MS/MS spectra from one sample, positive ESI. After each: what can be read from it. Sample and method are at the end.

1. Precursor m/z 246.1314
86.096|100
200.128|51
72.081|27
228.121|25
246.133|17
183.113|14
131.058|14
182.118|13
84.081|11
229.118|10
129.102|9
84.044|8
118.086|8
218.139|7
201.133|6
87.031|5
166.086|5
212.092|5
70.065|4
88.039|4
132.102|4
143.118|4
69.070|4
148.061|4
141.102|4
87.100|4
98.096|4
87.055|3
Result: Likely formula C11H19NO5 ([M+H]+, ion C11H20NO5+). Likely class: Carboxylic acids and derivatives. Confidence 0.86. Eluted at 0.5 min.
Assigned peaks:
- 246.133: C11H20NO5+ (precursor)
- 228.121: C11H18NO4+
- 218.139: C10H20NO4+
- 212.092: C10H14NO4+
- 200.128: C10H18NO3+
- 182.118: C10H16NO2+
- 166.086: C9H12NO2+
- 148.061: C5H10NO4+
- 132.102: C6H14NO2+
- 118.086: C5H12NO2+
- 88.039: C3H6NO2+
- 86.096: C5H12N+
- 84.081: C5H10N+
- 84.044: C4H6NO+
- 72.081: C4H10N+
- 70.065: C4H8N+
- 69.070: C5H9+

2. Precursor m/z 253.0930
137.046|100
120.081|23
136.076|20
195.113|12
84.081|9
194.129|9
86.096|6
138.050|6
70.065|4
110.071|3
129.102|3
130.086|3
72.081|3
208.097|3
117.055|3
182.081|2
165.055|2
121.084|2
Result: Likely Deoxyinosine, O=c1[nH]cnc2c1ncn2C1CC(O)C(CO)O1 (C10H12N4O4, [M+H]+). Likely class: Purine nucleosides. Confidence 0.73. Eluted at 0.5 min.
Assigned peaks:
- 137.046: C5H5N4O+ from *n1cnc2c(=O)[nH]cnc21
- 136.076: C8H10NO+
- 120.081: C8H10N+
- 84.081: C5H10N+
- 70.065: C4H8N+
Chance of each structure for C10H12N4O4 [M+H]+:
- Deoxyinosine, O=c1[nH]cnc2c1ncn2C1CC(O)C(CO)O1 0.73
- something else 0.27

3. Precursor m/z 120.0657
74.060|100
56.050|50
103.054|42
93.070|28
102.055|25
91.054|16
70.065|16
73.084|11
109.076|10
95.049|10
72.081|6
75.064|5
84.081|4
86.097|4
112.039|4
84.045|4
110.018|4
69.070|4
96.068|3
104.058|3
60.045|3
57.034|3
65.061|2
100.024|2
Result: Likely threonine, CC(O)C(N)C(=O)O (C4H9NO3, [M+H]+). Likely class: Carboxylic acids and derivatives. Confidence 0.73. Eluted at 0.5 min.
Assigned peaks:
- 102.055: C4H8NO2+
- 84.045: C4H6NO+
- 74.060: C3H8NO+
- 56.050: C3H6N+
Chance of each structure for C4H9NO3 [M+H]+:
- threonine, CC(O)C(N)C(=O)O 0.73
- Homoserine, NC(CCO)C(=O)O 0.05
- something else 0.22

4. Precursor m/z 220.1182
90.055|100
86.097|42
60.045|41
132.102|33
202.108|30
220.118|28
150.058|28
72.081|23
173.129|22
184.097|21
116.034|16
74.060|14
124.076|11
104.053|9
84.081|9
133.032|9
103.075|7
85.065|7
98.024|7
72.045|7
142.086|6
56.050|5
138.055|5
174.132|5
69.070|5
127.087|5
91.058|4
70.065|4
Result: Likely pantothenic acid, CC(C)(CO)C(O)C(=O)NCCC(=O)O (C9H17NO5, [M+H]+). Confidence 0.80. Eluted at 0.5 min.
Assigned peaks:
- 220.118: C9H18NO5+ (precursor)
- 202.108: C9H16NO4+
- 184.097: C9H14NO3+
- 142.086: C7H12NO2+
- 138.055: C7H8NO2+
- 132.102: C6H14NO2+
- 124.076: C7H10NO+
- 116.034: C4H6NO3+ from *C(=O)NCCC(=O)O
- 103.075: C5H11O2+ from *C(O)C(C)(C)CO
- 98.024: C4H4NO2+
- 90.055: C3H8NO2+
- 86.097: C5H12N+
- 85.065: C5H9O+
- 84.081: C5H10N+
- 74.060: C3H8NO+
- 72.081: C4H10N+
- 72.045: C3H6NO+
- 70.065: C4H8N+
- 69.070: C5H9+
- 60.045: C2H6NO+
- 56.050: C3H6N+
Chance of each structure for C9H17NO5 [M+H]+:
- pantothenic acid, CC(C)(CO)C(O)C(=O)NCCC(=O)O 0.80
- something else 0.20

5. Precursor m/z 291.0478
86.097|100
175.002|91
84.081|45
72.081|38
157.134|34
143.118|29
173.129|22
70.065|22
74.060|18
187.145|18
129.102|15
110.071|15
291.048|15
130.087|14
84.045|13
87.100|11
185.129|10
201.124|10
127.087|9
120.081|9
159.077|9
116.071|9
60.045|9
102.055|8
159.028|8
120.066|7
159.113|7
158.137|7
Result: Low-mass fragments fit 116.071 C5H10NO2+, 102.055 C4H8NO2+, 86.097 C5H12N+, 84.081 C5H10N+, 84.045 C4H6NO+, 74.060 C3H8NO+, 72.081 C4H10N+, 70.065 C4H8N+, 60.045 C2H6NO+. Possible markers: 86.097 (leucine or isoleucine immonium), 84.081 (lysine or pipecolate immonium), 70.065 (proline immonium). Eluted at 0.5 min.

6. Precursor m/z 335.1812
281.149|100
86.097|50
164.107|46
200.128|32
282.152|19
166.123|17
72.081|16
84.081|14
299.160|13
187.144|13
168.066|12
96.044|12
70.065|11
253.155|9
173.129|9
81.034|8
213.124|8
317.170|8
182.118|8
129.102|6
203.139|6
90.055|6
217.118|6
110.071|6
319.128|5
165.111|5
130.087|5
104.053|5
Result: Candidate ion formulas, none certain: C14H27N2O7+ (100% of fragment height). Top candidate: [M+H]+ of C14H26N2O7. Under C14H27N2O7+: peaks explained: 317.170 C14H25N2O6+, 299.160 C14H23N2O5+, 281.149 C14H21N2O4+, 253.155 C13H21N2O3+, 217.118 C9H17N2O4+, 213.124 C10H17N2O3+, 203.139 C9H19N2O3+, 200.128 C10H18NO3+, 187.144 C9H19N2O2+, 182.118 C10H16NO2+, 173.129 C8H17N2O2+, 168.066 C8H10NO3+, 166.123 C10H16NO+, 164.107 C10H14NO+, 130.087 C6H12NO2+, 129.102 C6H13N2O+, 96.044 C5H6NO+, 90.055 C3H8NO2+, 86.097 C5H12N+, 84.081 C5H10N+, 81.034 C5H5O+, 72.081 C4H10N+, 70.065 C4H8N+. Neutral losses: 2 H2O to 299.160, 3 H2O to 281.149. Eluted at 0.5 min.

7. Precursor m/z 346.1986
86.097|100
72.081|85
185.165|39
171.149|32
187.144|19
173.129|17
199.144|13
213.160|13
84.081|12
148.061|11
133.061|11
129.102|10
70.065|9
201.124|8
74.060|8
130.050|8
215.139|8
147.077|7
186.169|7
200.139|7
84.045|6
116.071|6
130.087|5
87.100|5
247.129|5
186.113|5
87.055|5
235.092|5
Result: [M+H]+ of C15H27N3O6; a weak lead is Val-Val-Glu, CC(C)C(N)C(=O)NC(C(=O)NC(CCC(=O)O)C(=O)O)C(C)C or something close to it. Confidence 0.51. Eluted at 0.5 min.
Assigned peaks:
- 247.129: C10H19N2O5+
- 235.092: C8H15N2O6+
- 215.139: C10H19N2O3+
- 213.160: C11H21N2O2+
- 201.124: C9H17N2O3+
- 200.139: C9H18N3O2+
- 199.144: C10H19N2O2+
- 187.144: C9H19N2O2+
- 186.113: C9H16NO3+
- 185.165: C10H21N2O+
- 173.129: C8H17N2O2+
- 171.149: C9H19N2O+
- 148.061: C5H10NO4+
- 147.077: C5H11N2O3+
- 133.061: C4H9N2O3+
- 130.087: C6H12NO2+
- 130.050: C5H8NO3+
- 129.102: C6H13N2O+
- 116.071: C5H10NO2+
- 87.055: C3H7N2O+
- 86.097: C5H12N+
- 84.081: C5H10N+
- 84.045: C4H6NO+
- 74.060: C3H8NO+
- 72.081: C4H10N+
- 70.065: C4H8N+
Chance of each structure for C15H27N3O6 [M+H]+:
- Val-Val-Glu, CC(C)C(N)C(=O)NC(C(=O)NC(CCC(=O)O)C(=O)O)C(C)C 0.42
- Val-Glu-Val, CC(C)C(N)C(=O)NC(CCC(=O)O)C(=O)NC(C(=O)O)C(C)C 0.03
- something else 0.55

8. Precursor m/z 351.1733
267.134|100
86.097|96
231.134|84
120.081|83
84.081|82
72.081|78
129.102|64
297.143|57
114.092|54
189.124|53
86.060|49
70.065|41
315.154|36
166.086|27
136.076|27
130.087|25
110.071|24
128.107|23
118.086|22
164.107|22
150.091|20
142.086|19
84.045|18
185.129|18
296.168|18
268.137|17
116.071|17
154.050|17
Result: Likely formula C14H26N2O8 ([M+H]+, ion C14H27N2O8+). This scan alone may not settle the call. Confidence 0.80. Eluted at 0.6 min.
Assigned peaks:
- 315.154: C14H23N2O6+
- 297.143: C14H21N2O5+
- 267.134: C13H19N2O4+
- 231.134: C10H19N2O4+
- 189.124: C8H17N2O3+
- 185.129: C9H17N2O2+
- 166.086: C9H12NO2+
- 164.107: C10H14NO+
- 154.050: C7H8NO3+
- 150.091: C9H12NO+
- 142.086: C7H12NO2+
- 136.076: C8H10NO+
- 130.087: C6H12NO2+
- 129.102: C6H13N2O+
- 128.107: C7H14NO+
- 120.081: C8H10N+
- 118.086: C5H12NO2+
- 116.071: C5H10NO2+
- 114.092: C6H12NO+
- 86.097: C5H12N+
- 86.060: C4H8NO+
- 84.081: C5H10N+
- 84.045: C4H6NO+
- 72.081: C4H10N+
- 70.065: C4H8N+

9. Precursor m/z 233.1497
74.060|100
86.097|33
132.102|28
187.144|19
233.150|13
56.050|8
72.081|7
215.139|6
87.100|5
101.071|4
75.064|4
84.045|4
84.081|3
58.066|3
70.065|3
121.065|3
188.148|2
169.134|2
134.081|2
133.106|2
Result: Likely formula C10H20N2O4 ([M+H]+, ion C10H21N2O4+). Likely class: Carboxylic acids and derivatives. Confidence 0.97. Eluted at 0.6 min.
Assigned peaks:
- 233.150: C10H21N2O4+ (precursor)
- 215.139: C10H19N2O3+
- 187.144: C9H19N2O2+
- 132.102: C6H14NO2+
- 101.071: C4H9N2O+
- 86.097: C5H12N+
- 74.060: C3H8NO+
- 72.081: C4H10N+
- 56.050: C3H6N+
Chance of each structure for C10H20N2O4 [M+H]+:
- Threonylleucine, CC(C)CC(NC(=O)C(N)C(C)O)C(=O)O 0.30
- Thr-Ile, CCC(C)C(NC(=O)C(N)C(C)O)C(=O)O 0.10
- something else 0.60

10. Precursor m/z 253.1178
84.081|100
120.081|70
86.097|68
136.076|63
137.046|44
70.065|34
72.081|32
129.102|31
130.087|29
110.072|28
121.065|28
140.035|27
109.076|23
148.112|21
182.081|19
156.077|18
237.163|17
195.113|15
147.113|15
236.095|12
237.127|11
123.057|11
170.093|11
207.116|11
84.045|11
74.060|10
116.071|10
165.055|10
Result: [M+H]+ of C12H16N2O4; a weak lead is Ser-phe, NC(CO)C(=O)NC(Cc1ccccc1)C(=O)O or something close to it. Confidence 0.56. Eluted at 0.6 min.
Assigned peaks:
- 195.113: C10H15N2O2+
- 182.081: C9H12NO3+
- 165.055: C9H9O3+
- 148.112: C10H14N+
- 140.035: C6H6NO3+
- 136.076: C8H10NO+
- 130.087: C6H12NO2+
- 129.102: C6H13N2O+
- 123.057: C6H7N2O+
- 121.065: C8H9O+
- 120.081: C8H10N+
- 116.071: C5H10NO2+
- 109.076: C6H9N2+
- 86.097: C5H12N+
- 84.081: C5H10N+
- 84.045: C4H6NO+
- 74.060: C3H8NO+
- 72.081: C4H10N+
- 70.065: C4H8N+

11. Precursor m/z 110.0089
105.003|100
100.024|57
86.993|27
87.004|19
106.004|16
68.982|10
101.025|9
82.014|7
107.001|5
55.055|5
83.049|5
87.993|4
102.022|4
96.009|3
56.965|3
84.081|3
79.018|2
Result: Reads as magnesium adduct ion (MgC3H4NO2+). Confidence 0.96. Eluted at 0.6 min.

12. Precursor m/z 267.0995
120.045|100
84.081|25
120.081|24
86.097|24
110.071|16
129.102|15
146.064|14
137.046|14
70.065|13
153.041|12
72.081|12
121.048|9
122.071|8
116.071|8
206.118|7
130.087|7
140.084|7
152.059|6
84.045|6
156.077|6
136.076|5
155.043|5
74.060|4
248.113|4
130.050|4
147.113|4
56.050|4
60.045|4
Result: Likely Aminobenzoyl-glutamate, Nc1ccc(C(=O)NC(CCC(=O)O)C(=O)O)cc1 (C12H14N2O5, [M+H]+). Likely class: Carboxylic acids and derivatives. Confidence 0.73. Eluted at 0.7 min.
Assigned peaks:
- 136.076: C8H10NO+
- 130.087: C6H12NO2+
- 130.050: C5H8NO3+
- 120.081: C8H10N+
- 120.045: C7H6NO+ from *C(=O)c1ccc(N)cc1
- 116.071: C5H10NO2+
- 84.081: C5H10N+
- 84.045: C4H6NO+
- 74.060: C3H8NO+
- 72.081: C4H10N+
- 70.065: C4H8N+
Chance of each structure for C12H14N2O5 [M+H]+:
- Aminobenzoyl-glutamate, Nc1ccc(C(=O)NC(CCC(=O)O)C(=O)O)cc1 0.73
- something else 0.27

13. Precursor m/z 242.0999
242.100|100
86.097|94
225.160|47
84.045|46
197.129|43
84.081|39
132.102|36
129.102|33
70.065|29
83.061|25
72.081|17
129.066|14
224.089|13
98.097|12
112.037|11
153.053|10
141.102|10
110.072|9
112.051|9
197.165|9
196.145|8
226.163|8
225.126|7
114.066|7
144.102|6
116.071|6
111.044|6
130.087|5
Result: [M+Na]+ of C9H17NO5; best candidate, uncertain: pantothenic acid, CC(C)(CO)C(O)C(=O)NCCC(=O)O. Confidence 0.56. Eluted at 0.7 min.
Assigned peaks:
- 242.100: C9H17NNaO5+ (precursor)
- 224.089: C9H15NNaO4+
- 153.053: C6H10NaO3+
- 144.102: C7H14NO2+
- 132.102: C6H14NO2+
- 130.087: C6H12NO2+
- 116.071: C5H10NO2+
- 112.037: C3H7NNaO2+
- 111.044: C6H7O2+
- 98.097: C6H12N+
- 86.097: C5H12N+
- 84.081: C5H10N+
- 84.045: C4H6NO+
- 72.081: C4H10N+
- 70.065: C4H8N+
Chance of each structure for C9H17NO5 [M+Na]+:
- pantothenic acid, CC(C)(CO)C(O)C(=O)NCCC(=O)O 0.56
- something else 0.44

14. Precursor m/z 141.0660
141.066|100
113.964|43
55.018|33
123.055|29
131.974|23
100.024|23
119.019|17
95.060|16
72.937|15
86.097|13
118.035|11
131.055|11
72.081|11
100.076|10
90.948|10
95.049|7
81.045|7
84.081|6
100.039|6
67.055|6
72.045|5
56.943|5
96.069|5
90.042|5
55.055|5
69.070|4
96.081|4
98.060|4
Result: Likely formula C6H8N2O2 ([M+H]+, ion C6H9N2O2+). Eluted at 0.7 min.

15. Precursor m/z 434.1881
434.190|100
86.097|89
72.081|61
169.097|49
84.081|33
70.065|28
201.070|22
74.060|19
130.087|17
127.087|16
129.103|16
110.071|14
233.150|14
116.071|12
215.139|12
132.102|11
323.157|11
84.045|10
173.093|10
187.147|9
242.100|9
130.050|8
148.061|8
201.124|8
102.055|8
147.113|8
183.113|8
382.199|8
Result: Likely formula C17H31N5O4S2 ([M+H]+, ion C17H32N5O4S2+). This scan alone may not settle the call. Confidence 0.79. Eluted at 0.7 min.
Assigned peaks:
- 434.190: C17H32N5O4S2+ (precursor)
- 233.150: C10H21N2O4+
- 215.139: C10H19N2O3+
- 201.124: C9H17N2O3+
- 187.147: C14H19+
- 183.113: C9H15N2O2+
- 173.093: C7H13N2O3+
- 169.097: C8H13N2O2+
- 147.113: C6H15N2O2+
- 132.102: C6H14NO2+
- 130.087: C6H12NO2+
- 130.050: C5H8NO3+
- 129.103: C6H13N2O+
- 127.087: C6H11N2O+
- 116.071: C5H10NO2+
- 110.071: C5H8N3+
- 102.055: C4H8NO2+
- 86.097: C5H12N+
- 84.081: C5H10N+
- 84.045: C4H6NO+
- 74.060: C3H8NO+
- 72.081: C4H10N+
- 70.065: C4H8N+

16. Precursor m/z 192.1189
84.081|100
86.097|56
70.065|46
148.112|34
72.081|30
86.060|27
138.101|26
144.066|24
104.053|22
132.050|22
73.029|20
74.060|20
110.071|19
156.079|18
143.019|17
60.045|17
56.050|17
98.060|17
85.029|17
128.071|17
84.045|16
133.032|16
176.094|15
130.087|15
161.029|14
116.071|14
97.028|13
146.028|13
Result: Low-mass fragments fit 60.045 C2H6NO+, 56.050 C3H6N+. Eluted at 0.7 min.

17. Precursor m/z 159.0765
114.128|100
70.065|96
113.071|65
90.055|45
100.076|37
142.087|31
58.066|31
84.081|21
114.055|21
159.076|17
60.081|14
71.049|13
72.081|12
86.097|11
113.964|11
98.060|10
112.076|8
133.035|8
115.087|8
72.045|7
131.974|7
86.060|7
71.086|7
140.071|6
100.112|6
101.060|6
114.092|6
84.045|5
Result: Likely formula C6H10N2O3 ([M+H]+, ion C6H11N2O3+). Confidence 0.95. Eluted at 0.7 min.
Assigned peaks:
- 159.076: C6H11N2O3+ (precursor)
- 115.087: C5H11N2O+
- 114.055: C5H8NO2+
- 113.071: C5H9N2O+
- 101.060: C5H9O2+
- 100.076: C5H10NO+
- 98.060: C5H8NO+
- 90.055: C3H8NO2+
- 86.060: C4H8NO+
- 84.081: C5H10N+
- 84.045: C4H6NO+
- 72.081: C4H10N+
- 72.045: C3H6NO+
- 71.086: C5H11+
- 71.049: C4H7O+
- 70.065: C4H8N+
- 60.081: C3H10N+
- 58.066: C3H8N+
Chance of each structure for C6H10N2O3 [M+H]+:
- 6-methyl-2-oxo-1,3-diazinane-4-carboxylic acid, CC1CC(C(=O)O)NC(=O)N1 0.07
- 2-(5-methyl-2-oxoimidazolidin-4-yl)acetic acid, CC1NC(=O)NC1CC(=O)O 0.03
- CC(=N)C(=O)NC(C)C(=O)O (in silico) 0.03
- something else 0.87

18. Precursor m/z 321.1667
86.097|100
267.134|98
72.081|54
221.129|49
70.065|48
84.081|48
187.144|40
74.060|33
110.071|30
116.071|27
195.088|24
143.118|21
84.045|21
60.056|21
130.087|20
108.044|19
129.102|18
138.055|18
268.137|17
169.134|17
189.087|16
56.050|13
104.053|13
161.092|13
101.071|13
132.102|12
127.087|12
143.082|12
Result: Candidate ion formulas, none certain: C13H25N2O7+ (100% of fragment height). Neutral losses: 3 H2O to 267.134. Low-mass fragments fit 116.071 C5H10NO2+, 101.071 C4H9N2O+, 86.097 C5H12N+, 84.081 C5H10N+, 84.045 C4H6NO+, 74.060 C3H8NO+, 72.081 C4H10N+, 70.065 C4H8N+, 56.050 C3H6N+. Possible markers: 86.097 (leucine or isoleucine immonium), 84.081 (lysine or pipecolate immonium), 84.045 (glutamate or glutamine fragment). Eluted at 0.7 min.

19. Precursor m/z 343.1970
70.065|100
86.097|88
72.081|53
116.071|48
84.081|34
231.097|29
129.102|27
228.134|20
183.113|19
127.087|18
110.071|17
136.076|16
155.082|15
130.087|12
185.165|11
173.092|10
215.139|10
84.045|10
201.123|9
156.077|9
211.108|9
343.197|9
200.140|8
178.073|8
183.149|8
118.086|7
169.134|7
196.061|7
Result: [M+H]+ of C15H26N4O5; a weak lead is Leu-Asn-Pro, CC(C)CC(N)C(=O)NC(CC(N)=O)C(=O)N1CCCC1C(=O)O or something close to it. Confidence 0.51. Eluted at 0.8 min.
Assigned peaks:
- 343.197: C15H27N4O5+ (precursor)
- 231.097: C9H15N2O5+
- 228.134: C10H18N3O3+
- 215.139: C10H19N2O3+
- 211.108: C10H15N2O3+
- 201.123: C9H17N2O3+
- 200.140: C9H18N3O2+
- 196.061: C9H10NO4+
- 185.165: C10H21N2O+
- 183.149: C10H19N2O+
- 183.113: C9H15N2O2+
- 173.092: C7H13N2O3+
- 169.134: C9H17N2O+
- 156.077: C6H10N3O2+
- 155.082: C7H11N2O2+
- 136.076: C8H10NO+
- 130.087: C6H12NO2+
- 129.102: C6H13N2O+
- 127.087: C6H11N2O+
- 118.086: C5H12NO2+
- 116.071: C5H10NO2+
- 110.071: C5H8N3+
- 86.097: C5H12N+
- 84.081: C5H10N+
- 84.045: C4H6NO+
- 72.081: C4H10N+
- 70.065: C4H8N+
Chance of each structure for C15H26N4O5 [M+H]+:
- Leu-Asn-Pro, CC(C)CC(N)C(=O)NC(CC(N)=O)C(=O)N1CCCC1C(=O)O 0.38
- Ile-Asn-Pro, CCC(C)C(N)C(=O)NC(CC(N)=O)C(=O)N1CCCC1C(=O)O 0.07
- something else 0.55

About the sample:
Organism or sample type: Mus musculus
Mass spectrometer: Q-Exactive
Study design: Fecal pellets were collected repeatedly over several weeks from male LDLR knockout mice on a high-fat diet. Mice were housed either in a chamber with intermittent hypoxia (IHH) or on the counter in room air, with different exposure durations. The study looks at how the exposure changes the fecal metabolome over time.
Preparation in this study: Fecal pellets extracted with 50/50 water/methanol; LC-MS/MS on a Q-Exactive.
Genotype: LDLR knockout
Material: feces
Extract: 50/50 water/methanol
Medium: high-fat diet
Data set: Mouse Fecal Metabolites
